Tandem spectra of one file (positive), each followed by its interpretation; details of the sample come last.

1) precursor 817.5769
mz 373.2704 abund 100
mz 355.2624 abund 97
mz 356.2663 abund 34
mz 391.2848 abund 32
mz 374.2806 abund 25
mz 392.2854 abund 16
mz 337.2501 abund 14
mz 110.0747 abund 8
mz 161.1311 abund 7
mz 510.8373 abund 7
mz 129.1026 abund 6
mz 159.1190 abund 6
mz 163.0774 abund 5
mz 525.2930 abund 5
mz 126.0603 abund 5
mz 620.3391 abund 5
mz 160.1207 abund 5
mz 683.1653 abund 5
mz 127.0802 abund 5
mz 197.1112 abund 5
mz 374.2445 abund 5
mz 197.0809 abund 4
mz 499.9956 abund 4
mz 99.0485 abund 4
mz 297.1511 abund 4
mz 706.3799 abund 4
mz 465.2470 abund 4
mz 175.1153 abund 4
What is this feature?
The ion is C48H81O10+. A better scan would help confirm this. It comes off at 5.2 min.

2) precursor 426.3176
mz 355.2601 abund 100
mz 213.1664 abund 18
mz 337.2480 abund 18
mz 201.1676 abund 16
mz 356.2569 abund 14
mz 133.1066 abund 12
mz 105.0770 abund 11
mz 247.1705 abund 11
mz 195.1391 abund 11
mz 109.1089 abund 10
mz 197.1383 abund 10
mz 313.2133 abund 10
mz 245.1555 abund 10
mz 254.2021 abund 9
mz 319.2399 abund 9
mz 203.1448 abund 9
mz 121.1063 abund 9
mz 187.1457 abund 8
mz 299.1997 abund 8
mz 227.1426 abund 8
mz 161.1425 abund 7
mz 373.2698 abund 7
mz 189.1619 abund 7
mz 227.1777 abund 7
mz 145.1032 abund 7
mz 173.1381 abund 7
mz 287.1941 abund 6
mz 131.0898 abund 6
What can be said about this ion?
The ion is C24H44NO5+. A better scan would help confirm this. It comes off at 5.4 min.

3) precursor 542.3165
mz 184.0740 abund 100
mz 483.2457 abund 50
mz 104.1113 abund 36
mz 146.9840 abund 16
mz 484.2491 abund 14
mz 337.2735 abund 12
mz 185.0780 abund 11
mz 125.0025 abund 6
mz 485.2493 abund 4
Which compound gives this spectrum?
Tentative composition C26H50NNaO7P+. Likely class: Glycerophospholipids. Confidence 0.87. It comes off at 6.4 min.
Annotated peaks: 483.2457 = C23H41NaO7P+ loss of C3H9N; 146.9840 = C4H4O4P+

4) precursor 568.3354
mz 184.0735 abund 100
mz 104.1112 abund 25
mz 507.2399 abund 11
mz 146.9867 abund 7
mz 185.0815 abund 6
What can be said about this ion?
Tentatively the lipid LPC 22:6 (C30H50NO7P, [M+H]+). A better scan would help confirm this. Confidence 0.60. It comes off at 6.4 min.
Annotated peaks: 185.0815 = C9H13O4+; 184.0735 = C5H15NO4P+

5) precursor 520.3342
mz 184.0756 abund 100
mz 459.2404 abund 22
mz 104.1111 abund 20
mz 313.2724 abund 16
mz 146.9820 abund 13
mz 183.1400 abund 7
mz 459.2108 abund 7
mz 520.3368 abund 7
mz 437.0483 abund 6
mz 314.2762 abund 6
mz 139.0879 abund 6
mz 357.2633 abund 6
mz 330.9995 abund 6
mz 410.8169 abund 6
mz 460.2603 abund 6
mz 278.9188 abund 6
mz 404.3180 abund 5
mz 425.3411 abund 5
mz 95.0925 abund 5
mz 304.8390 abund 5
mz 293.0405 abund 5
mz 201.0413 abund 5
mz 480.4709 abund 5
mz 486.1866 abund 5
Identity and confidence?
Tentative composition C26H51NO7P+. Likely class: Glycerophospholipids. Confidence 0.63. It comes off at 6.5 min.
Annotated peaks: 520.3368 = C26H51NO7P+ (precursor); 404.3180 = C25H42NO3+; 313.2724 = C19H37O3+; 184.0756 = C12H10NO+

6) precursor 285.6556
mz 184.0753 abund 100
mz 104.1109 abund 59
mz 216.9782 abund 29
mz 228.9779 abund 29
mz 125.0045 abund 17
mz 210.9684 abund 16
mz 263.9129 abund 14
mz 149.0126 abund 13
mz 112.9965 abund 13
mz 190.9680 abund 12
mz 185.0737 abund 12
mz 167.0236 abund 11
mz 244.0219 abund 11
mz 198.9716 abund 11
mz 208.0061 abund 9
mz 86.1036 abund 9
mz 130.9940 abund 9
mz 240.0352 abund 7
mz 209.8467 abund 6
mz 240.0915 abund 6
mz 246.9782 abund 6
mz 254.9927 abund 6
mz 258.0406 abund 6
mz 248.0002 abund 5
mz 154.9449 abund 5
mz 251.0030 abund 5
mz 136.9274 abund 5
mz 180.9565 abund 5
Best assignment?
Reads as inorganic or metal-containing ion. A better scan would help confirm this. Confidence 0.72. It comes off at 6.6 min.

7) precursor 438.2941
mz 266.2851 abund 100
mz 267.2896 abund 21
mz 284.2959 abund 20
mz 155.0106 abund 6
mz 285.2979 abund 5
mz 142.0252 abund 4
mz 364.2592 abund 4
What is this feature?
Likely formula C21H44NO6P ([M+H]+, ion C21H45NO6P+). A better scan would help confirm this. Confidence 0.75. It comes off at 6.7 min.
Annotated peaks: 364.2592 = C18H39NO4P+ loss of C3H6O2; 284.2959 = C18H38NO+; 266.2851 = C18H36N+; 155.0106 = C3H8O5P+

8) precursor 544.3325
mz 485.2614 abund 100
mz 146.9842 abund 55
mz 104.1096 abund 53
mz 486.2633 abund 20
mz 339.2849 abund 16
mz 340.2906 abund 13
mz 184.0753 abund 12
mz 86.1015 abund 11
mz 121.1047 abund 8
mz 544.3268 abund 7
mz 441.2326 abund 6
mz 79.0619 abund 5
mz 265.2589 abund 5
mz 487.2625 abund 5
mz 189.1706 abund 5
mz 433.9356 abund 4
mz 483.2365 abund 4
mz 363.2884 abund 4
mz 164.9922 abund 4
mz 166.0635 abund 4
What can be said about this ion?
Likely formula C26H52NO7P ([M+Na]+, ion C26H52NNaO7P+). Likely class: Glycerophospholipids. Confidence 0.95. It comes off at 6.8 min.
Annotated peaks: 485.2614 = C23H43NaO7P+ loss of C3H9N; 339.2849 = C19H40NaO3+; 184.0753 = C12H10NO+; 164.9922 = C2H7NaO5P+; 146.9842 = C4H4O4P+

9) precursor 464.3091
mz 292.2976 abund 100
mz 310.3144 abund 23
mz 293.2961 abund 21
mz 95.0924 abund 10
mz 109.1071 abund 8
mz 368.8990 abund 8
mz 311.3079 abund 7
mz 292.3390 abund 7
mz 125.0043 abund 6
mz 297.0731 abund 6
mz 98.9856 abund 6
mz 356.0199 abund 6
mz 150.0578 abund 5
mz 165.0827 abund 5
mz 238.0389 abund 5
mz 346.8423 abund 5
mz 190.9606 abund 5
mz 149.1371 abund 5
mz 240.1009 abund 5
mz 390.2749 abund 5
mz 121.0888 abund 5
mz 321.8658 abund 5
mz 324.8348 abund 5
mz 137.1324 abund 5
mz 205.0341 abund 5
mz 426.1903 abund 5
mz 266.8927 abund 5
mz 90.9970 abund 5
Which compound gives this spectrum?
Tentative composition C23H47NO6P+. It comes off at 6.9 min.

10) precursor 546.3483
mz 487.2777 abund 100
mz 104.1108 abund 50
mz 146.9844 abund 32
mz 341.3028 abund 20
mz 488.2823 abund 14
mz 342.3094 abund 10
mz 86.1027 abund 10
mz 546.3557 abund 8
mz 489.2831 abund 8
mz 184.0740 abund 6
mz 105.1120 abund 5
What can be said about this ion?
Tentative composition C28H53NO7P+. A better scan would help confirm this. It comes off at 7.2 min.

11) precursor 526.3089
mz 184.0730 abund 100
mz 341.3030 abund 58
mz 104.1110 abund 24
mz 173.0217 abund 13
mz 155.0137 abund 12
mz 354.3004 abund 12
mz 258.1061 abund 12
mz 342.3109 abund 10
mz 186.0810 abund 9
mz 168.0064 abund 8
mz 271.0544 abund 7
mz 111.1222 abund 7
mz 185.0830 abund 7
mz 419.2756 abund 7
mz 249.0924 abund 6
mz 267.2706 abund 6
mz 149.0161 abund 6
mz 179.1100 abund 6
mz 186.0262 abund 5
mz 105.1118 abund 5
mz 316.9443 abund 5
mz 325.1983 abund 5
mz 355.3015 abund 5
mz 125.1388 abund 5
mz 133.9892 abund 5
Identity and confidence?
Tentatively the lipid LPS 18:0 (C24H48NO9P, [M+H]+). Confidence 0.55. It comes off at 7.4 min.
Annotated peaks: 354.3004 = C21H40NO3+; 341.3030 = C21H41O3+; 267.2706 = C18H35O+; 249.0924 = C17H13O2+; 184.0730 = C5H15NO4P+; 173.0217 = C3H10O6P+; 168.0064 = C3H7NO5P+

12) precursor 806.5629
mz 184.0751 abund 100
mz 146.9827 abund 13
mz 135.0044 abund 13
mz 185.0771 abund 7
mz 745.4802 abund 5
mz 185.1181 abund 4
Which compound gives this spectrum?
Likely formula C46H80NO8P ([M+H]+, ion C46H81NO8P+). Likely class: Glycerophospholipids. Confidence 0.90. It comes off at 7.4 min.
Annotated peaks: 185.1181 = C10H17O3+; 184.0751 = C12H10NO+

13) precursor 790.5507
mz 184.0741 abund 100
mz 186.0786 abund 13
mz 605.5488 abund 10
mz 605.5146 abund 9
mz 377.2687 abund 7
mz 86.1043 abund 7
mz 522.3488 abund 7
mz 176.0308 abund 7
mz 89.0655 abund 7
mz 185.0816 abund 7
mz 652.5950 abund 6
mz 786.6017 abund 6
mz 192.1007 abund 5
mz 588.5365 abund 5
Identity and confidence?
Likely formula C42H80NO10P ([M+H]+, ion C42H81NO10P+). Likely class: Glycerophospholipids. Confidence 0.87. It comes off at 7.9 min.
Annotated peaks: 605.5488 = C39H73O4+; 605.5146 = C38H69O5+; 588.5365 = C38H70NO3+; 377.2687 = C23H37O4+; 192.1007 = C11H14NO2+; 185.0816 = C9H13O4+; 184.0741 = C5H15NO4P+; 176.0308 = C2H11NO6P+

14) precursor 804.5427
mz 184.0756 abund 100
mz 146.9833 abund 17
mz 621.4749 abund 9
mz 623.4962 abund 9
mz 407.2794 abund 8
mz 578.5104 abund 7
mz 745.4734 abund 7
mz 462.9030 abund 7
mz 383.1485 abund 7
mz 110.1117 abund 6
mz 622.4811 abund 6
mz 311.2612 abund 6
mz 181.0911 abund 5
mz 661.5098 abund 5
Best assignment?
Likely formula C46H78NO8P ([M+H]+, ion C46H79NO8P+). Likely class: Glycerophospholipids. Confidence 0.76. It comes off at 7.9 min.
Annotated peaks: 407.2794 = C24H39O5+; 184.0756 = C12H10NO+; 146.9833 = C4H4O4P+

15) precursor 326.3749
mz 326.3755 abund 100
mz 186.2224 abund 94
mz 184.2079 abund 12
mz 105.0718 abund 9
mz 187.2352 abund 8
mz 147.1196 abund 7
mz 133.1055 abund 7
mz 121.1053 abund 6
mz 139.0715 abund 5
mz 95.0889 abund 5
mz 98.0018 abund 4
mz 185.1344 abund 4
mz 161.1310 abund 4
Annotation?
Candidate ion formulas, none certain: C22H48N+ 0.14. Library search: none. It comes off at 8.2 min.

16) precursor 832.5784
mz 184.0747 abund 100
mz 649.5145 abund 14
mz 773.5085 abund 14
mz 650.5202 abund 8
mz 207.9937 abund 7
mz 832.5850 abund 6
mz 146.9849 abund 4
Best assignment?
Probably PC 40:7, C48H82NO8P, as [M+H]+. Confidence 0.71. It comes off at 9.4 min.
Annotated peaks: 832.5850 = C48H83NO8P+ (precursor); 773.5085 = C45H74O8P+ loss of C3H9N; 146.9849 = C4H4O4P+

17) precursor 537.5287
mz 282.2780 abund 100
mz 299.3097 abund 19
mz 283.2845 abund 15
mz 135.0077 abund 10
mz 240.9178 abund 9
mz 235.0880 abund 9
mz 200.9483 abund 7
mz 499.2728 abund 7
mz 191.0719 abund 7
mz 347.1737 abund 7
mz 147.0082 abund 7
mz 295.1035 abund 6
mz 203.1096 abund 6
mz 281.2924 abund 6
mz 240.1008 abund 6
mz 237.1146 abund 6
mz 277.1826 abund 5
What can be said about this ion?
Likely formula C34H68N2O2 ([M+H]+, ion C34H69N2O2+). A better scan would help confirm this. Confidence 0.91. It comes off at 10.1 min.
Annotated peaks: 282.2780 = C18H36NO+
Chance of each structure for C34H68N2O2 [M+H]+: N-[2-(hexadecanoylamino)ethyl]hexadecanamide, CCCCCCCCCCCCCCCC(=O)NCCNC(=O)CCCCCCCCCCCCCCC: 45%; not listed: 55%

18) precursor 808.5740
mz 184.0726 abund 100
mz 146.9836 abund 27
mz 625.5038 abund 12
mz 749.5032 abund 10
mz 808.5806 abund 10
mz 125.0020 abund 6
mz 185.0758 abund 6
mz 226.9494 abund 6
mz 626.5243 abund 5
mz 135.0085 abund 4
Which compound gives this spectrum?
Tentative composition C46H83NO8P+. Likely class: Glycerophospholipids. A better scan would help confirm this. Confidence 0.88. It comes off at 10.4 min.
Annotated peaks: 808.5806 = C46H83NO8P+ (precursor); 626.5243 = C37H73NO4P+; 184.0726 = C5H15NO4P+; 146.9836 = C4H4O4P+

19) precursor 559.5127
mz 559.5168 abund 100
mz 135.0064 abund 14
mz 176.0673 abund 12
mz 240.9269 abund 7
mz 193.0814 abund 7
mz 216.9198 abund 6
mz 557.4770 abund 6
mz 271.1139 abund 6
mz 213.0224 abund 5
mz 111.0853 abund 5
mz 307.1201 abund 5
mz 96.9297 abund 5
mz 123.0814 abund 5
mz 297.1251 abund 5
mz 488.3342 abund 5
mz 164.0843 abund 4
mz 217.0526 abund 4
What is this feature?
Tentative composition C34H68N2NaO2+. Another ion of the same compound would help confirm this. It comes off at 10.5 min.

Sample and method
Mass spectrometer: maXis 4G
Run details: run type: blank
Project: Bile acids gavage experiment
Keywords: bile acids, mice
Repository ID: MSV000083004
